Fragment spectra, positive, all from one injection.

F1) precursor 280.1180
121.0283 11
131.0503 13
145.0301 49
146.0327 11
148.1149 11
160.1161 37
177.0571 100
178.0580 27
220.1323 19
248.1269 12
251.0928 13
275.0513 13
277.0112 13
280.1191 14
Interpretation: Ion formula probably C14H18NO5+. RT 2.2 min.

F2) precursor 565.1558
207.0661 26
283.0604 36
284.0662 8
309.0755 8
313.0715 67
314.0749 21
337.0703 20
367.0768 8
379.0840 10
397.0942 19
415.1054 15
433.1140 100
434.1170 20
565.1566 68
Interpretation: C26H29O14+; most likely C26H28O14 as [M+H]+. No structure assigned. (p = 0.98). RT 2.3 min.
Fragment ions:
283.0604 C16H11O5+
309.0755 C18H13O5+
313.0715 C17H13O6+
337.0703 C19H13O6+
433.1140 C21H21O10+ (loss of C5H8O4)
565.1566 C26H29O14+ precursor
Possible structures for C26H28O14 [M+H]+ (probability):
6% O=c1cc(-c2ccc(O)cc2)oc2c(C3OC(CO)C(O)C(O)C3OC3OCC(O)C(O)C3O)c(O)cc(O)c12
4% O=c1cc(-c2ccc(O)cc2)oc2c(C3OC(CO)C(O)C(O)C3OC3OC(CO)C(O)C3O)c(O)cc(O)c12
90% not listed

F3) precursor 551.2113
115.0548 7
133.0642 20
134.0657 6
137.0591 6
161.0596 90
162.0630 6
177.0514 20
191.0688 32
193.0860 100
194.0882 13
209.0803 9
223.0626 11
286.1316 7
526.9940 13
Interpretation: The ion is C27H35O12+. A better scan would help confirm this. (p = 0.94). RT 2.3 min.
Fragment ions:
115.0548 C9H7+
133.0642 C9H9O+
137.0591 C8H9O2+
161.0596 C10H9O2+
193.0860 C11H13O3+
209.0803 C11H13O4+
Possible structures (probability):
4% Guaiacylglycerol beta-sinapyl ether 7-O-glucoside, COc1cc(C(OC2OC(CO)C(O)C(O)C2O)C(CO)Oc2c(OC)cc(C=CCO)cc2OC)ccc1O as [M+H-H2O]+
3% Citrusin B, COc1cc(C(O)C(CO)Oc2c(OC)cc(C=CCO)cc2OC)ccc1OC1OC(CO)C(O)C(O)C1O as [M+H-H2O]+
3% COc1cc(C2Oc3cc(C=CCOC4OC(C)C(O)C(O)C4O)cc(OC)c3OC2CO)cc(OC)c1O as [M+H]+ (in silico)
90% not listed

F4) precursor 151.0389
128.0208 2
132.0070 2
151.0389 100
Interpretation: Ion formula probably C8H7O3+. A better scan would help confirm this. RT 2.3 min.

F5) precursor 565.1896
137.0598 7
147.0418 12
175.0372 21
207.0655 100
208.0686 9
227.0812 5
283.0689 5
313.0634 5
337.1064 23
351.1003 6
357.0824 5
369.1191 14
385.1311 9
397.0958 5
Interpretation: Ion formula probably C27H33O13+. The call may need more than this one scan. (p = 0.60). RT 2.3 min.
Fragment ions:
137.0598 C8H9O2+
207.0655 C11H11O4+
337.1064 C20H17O5+
357.0824 C15H17O10+
369.1191 C17H21O9+ (loss of C10H12O4)
397.0958 C14H21O13+ (loss of C13H12)

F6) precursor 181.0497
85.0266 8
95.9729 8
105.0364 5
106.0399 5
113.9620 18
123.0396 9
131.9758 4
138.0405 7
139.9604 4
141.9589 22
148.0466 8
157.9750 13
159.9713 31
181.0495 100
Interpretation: Ion formula probably C9H9O4+. Possibly formed in the source. RT 2.3 min.

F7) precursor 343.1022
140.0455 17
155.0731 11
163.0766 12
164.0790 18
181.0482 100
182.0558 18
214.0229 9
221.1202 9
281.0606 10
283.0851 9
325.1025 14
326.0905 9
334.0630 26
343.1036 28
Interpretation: Ion formula probably C15H19O9+. RT 2.3 min.

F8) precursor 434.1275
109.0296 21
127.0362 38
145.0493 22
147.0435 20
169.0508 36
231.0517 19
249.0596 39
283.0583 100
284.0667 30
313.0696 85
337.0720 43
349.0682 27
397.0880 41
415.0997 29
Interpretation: Ion formula probably C17H24NO12+. A better scan would help confirm this. RT 2.4 min.

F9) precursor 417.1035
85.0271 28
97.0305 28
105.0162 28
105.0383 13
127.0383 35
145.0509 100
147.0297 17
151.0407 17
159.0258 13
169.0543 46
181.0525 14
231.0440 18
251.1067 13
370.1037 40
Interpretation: The ion is C17H21O12+. A better scan would help confirm this. RT 2.4 min.

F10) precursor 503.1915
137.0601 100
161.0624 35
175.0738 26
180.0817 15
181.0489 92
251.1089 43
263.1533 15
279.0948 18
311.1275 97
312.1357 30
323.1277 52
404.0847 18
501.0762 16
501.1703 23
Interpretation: Ion formula probably C26H31O10+. A better scan would help confirm this. RT 2.4 min.

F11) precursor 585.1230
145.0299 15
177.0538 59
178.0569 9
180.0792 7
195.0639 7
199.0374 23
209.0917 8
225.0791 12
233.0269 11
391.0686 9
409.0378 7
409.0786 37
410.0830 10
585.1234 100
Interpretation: Ion formula probably C26H26NaO14+. A better scan would help confirm this. RT 2.4 min.

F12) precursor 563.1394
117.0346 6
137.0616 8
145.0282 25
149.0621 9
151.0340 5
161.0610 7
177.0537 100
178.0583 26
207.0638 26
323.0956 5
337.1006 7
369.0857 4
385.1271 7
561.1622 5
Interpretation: C26H27O14+; most likely C26H26O14 as [M+H]+. No structure assigned. A better scan would help confirm this. (p = 0.83). RT 2.4 min.
Fragment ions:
145.0282 C9H5O2+
177.0537 C10H9O3+
323.0956 C12H19O10+
385.1271 C21H21O7+ (loss of C5H6O7)
Possible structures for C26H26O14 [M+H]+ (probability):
8% COc1cc(C=CC(=O)C(O)(C(=O)O)C(O)(C(=O)O)C(=O)C=Cc2cc(OC)c(O)c(OC)c2)cc(OC)c1O
7% COc1cc(C=CC(=O)OC(C(=O)O)C(OC(=O)C=Cc2cc(OC)c(O)c(OC)c2)C(=O)O)cc(OC)c1O (in silico)
85% not listed

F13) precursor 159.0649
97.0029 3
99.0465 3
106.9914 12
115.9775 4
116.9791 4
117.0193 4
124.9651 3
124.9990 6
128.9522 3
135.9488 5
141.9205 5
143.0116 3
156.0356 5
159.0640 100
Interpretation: Ion formula probably C7H11O4+. A better scan would help confirm this. RT 2.4 min.

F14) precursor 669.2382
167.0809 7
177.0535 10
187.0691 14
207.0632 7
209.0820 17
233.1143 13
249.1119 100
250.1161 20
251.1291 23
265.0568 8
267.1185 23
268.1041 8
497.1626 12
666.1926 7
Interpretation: Ion formula probably C31H41O16+. A better scan would help confirm this. RT 2.4 min.

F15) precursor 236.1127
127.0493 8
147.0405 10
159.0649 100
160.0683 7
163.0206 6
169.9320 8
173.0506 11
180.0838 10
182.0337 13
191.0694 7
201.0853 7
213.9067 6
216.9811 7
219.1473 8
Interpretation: Ion formula probably C9H18NO6+. (p = 0.76). RT 2.5 min.
Fragment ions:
159.0649 C7H11O4+ (loss of C2H7NO2)
Possible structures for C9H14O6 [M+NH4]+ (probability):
39% triacetin, CC(=O)OCC(COC(C)=O)OC(C)=O
3% dimethyl 3-acetyloxypentanedioate, COC(=O)CC(CC(=O)OC)OC(C)=O
58% not listed

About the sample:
Source: Citrus sinensis
Instrument: maXis 4G
Preparation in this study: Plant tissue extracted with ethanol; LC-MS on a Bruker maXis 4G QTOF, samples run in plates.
Material: Budwood
Hlb disease rating: 4
Health: Sick
Strain: Ruby Red
Genotype: rootstock: 897 (Cleo x Flying Dragon Trifoliate)
Title: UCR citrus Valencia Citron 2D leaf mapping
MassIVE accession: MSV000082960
